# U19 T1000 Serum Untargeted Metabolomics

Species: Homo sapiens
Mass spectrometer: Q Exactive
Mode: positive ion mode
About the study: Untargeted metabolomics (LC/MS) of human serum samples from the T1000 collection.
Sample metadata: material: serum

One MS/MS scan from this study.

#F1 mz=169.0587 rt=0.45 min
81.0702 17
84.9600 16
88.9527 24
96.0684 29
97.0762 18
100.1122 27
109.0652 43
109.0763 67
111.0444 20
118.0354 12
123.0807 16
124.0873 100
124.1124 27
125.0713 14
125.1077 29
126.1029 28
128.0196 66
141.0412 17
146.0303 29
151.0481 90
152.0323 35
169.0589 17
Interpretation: Composition C5H10N2NaO3+; not identified further. Much of the strong signal is not assigned to this ion.
